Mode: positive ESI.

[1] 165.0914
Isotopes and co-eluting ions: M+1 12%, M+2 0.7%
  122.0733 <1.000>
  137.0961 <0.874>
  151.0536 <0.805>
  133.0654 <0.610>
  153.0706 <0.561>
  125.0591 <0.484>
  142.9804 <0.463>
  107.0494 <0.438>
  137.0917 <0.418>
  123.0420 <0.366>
Ion formula probably C10H13O2+. Estimated probability 0.80. Observed at 205 s. Collision energy 15.
Peak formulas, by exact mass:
- 137.0961 = C9H13O+
- 133.0654 = C9H9O+
- 125.0591 = C7H9O2+
- 107.0494 = C7H7O+
Possible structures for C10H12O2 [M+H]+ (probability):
- 4,5-di(ethylidene)-3-methoxycyclopent-2-en-1-one, CC=C1C(=O)C=C(OC)C1=CC: 0.08
- 9-methoxybicyclo[4.2.1]nona-2,4-dien-7-one, COC1C2C=CC=CC1C(=O)C2: 0.03
- not listed: 0.89

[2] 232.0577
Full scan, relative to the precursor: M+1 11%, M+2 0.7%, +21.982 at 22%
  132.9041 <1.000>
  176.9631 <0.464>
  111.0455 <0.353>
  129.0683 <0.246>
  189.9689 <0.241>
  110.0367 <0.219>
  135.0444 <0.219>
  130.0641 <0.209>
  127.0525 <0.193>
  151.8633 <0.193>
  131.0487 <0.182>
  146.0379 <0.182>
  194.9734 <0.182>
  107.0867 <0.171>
Ion formula probably C10H11NNaO4+. Another ion of the same compound would help confirm this. Some main peaks are unassigned, so the spectrum may be mixed. Observed at 207 s. Collision energy 15.

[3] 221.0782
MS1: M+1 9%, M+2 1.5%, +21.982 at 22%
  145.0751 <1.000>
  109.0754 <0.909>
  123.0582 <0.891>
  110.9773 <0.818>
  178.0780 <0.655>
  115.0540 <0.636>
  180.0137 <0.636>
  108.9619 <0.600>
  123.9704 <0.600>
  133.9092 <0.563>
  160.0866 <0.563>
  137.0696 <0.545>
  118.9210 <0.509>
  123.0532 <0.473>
Ion formula probably C10H14NaO4+. Another ion of the same compound would help confirm this. Some main peaks are unassigned, so the spectrum may be mixed. Observed at 212 s. Collision energy 15.

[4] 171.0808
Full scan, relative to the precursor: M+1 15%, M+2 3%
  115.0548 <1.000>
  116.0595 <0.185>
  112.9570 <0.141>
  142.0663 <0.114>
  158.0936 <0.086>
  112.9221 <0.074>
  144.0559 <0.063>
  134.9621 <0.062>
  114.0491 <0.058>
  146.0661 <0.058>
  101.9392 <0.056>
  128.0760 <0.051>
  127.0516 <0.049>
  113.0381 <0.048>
C12H11O+; most likely C12H10O as [M+H]+. No structure assigned. Estimated probability 0.71. Observed at 213 s. Collision energy 15.
Peak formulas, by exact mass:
- 115.0548 = C9H7+
- 113.0381 = C9H5+
Possible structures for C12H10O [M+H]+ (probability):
- 2-phenylphenate tetrahydrate, Oc1ccccc1-c1ccccc1: 0.08
- 4-Phenylphenol, Oc1ccc(-c2ccccc2)cc1: 0.06
- not listed: 0.86

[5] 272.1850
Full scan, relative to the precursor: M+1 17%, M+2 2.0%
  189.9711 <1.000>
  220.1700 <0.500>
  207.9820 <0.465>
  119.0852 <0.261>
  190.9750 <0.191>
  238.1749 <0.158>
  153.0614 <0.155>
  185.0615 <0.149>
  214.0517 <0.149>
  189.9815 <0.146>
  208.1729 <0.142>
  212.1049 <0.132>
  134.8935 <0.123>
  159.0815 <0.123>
Unassigned. Observed at 213 s. Collision energy 15.

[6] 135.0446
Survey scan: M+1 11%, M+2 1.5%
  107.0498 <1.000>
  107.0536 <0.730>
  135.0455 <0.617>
The ion is C8H7O2+. A better scan would help confirm this. Estimated probability 0.93. Observed at 206 s. Collision energy 15.
Peak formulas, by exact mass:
- 135.0455 = C8H7O2+ (precursor)
- 107.0498 = C7H7O+
Possible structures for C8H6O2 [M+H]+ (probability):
- Phthalaldehyde, O=Cc1ccccc1C=O: 0.26
- not listed: 0.74

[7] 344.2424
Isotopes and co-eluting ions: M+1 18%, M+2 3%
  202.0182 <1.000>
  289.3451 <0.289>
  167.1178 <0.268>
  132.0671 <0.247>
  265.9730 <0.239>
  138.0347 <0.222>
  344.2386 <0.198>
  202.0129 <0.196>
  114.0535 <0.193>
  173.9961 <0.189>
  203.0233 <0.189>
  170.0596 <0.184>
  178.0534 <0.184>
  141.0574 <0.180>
No confident match or formula. Observed at 216 s. Collision energy 15.

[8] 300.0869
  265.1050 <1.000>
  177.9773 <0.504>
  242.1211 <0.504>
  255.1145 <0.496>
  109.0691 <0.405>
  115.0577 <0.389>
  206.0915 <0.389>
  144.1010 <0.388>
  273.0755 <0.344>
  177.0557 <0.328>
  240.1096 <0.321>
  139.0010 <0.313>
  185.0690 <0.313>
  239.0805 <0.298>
Precursor loses HCN to 273.0755. Observed at 200 s. Collision energy 15.

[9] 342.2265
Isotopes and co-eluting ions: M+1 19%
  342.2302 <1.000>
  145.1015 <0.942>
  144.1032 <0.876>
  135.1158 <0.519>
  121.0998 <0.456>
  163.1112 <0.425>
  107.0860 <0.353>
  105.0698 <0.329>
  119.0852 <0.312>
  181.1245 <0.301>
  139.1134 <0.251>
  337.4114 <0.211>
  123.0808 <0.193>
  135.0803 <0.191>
Ion formula probably C18H32NO5+. Estimated probability 0.56. Observed at 210 s. Collision energy 15.
Peak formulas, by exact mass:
- 342.2302 = C18H32NO5+ (precursor)
- 163.1112 = C11H15O+
- 145.1015 = C11H13+
- 144.1032 = C7H14NO2+
- 135.1158 = C10H15+
- 135.0803 = C9H11O+
- 123.0808 = C8H11O+
- 119.0852 = C9H11+
- 107.0860 = C8H11+
- 105.0698 = C8H9+

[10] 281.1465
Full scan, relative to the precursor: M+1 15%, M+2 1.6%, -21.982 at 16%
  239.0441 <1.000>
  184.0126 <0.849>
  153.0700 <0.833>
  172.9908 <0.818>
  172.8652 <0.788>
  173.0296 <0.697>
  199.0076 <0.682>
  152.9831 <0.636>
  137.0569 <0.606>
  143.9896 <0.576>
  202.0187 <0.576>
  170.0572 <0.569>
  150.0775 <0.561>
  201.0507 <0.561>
Ion formula probably C12H22N2NaO4+. Another ion of the same compound would help confirm this. Some main peaks are unassigned, so the spectrum may be mixed. Observed at 216 s. Collision energy 15.

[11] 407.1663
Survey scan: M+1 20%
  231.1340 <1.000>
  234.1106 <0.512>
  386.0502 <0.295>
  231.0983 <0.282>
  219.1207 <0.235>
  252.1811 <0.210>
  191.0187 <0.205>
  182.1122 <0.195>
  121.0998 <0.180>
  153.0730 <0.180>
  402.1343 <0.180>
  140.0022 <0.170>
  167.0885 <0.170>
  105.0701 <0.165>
Precursor loses C6H8O6 to 231.1340. Low-mass fragments fit 105.0701 C8H9+. Observed at 219 s. Collision energy 15.

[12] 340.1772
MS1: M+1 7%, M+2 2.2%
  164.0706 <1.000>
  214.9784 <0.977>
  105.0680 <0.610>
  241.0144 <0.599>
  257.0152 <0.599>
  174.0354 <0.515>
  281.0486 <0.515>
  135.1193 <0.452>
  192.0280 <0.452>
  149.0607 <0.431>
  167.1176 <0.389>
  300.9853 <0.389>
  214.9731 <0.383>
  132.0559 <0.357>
Not annotated. Observed at 198 s. Collision energy 15.

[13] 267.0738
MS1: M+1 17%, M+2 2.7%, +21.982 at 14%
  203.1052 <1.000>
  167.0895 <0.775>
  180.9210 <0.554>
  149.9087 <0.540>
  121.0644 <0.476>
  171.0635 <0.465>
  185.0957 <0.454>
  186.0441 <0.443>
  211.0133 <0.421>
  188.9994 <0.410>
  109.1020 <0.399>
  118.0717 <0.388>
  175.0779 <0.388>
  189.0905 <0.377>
Ion formula probably C13H12N2NaO3+. A better scan would help confirm this. Some main peaks are unassigned, so the spectrum may be mixed. Observed at 218 s. Collision energy 15.

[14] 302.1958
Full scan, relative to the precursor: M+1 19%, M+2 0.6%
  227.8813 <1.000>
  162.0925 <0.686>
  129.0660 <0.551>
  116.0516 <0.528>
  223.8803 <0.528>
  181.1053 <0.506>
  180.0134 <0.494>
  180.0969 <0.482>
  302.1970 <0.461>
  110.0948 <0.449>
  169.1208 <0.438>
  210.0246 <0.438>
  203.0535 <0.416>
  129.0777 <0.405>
Ion formula probably C15H28NO5+. Another ion of the same compound would help confirm this. Some main peaks are unassigned, so the spectrum may be mixed. Observed at 217 s. Collision energy 15.

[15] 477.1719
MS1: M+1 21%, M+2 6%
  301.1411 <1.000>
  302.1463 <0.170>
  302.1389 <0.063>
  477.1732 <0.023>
Tentatively alpha-CEHC glucuronide, Cc1c(C)c2c(c(C)c1OC1OC(C(=O)O)C(O)C(O)C1O)CCC(C)(CCC(=O)O)O2 or a related isomer (C22H30O10, [M+Na]+). Estimated probability 0.55. Observed at 203 s. Collision energy 15.
Peak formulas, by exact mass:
- 477.1732 = C22H30NaO10+ (precursor)
- 301.1411 = C16H22NaO4+
Possible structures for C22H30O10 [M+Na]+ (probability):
- alpha-CEHC glucuronide, Cc1c(C)c2c(c(C)c1OC1OC(C(=O)O)C(O)C(O)C1O)CCC(C)(CCC(=O)O)O2: 0.16
- not listed: 0.84

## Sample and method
Mass spectrometer: Waters SYNAPT G2-S
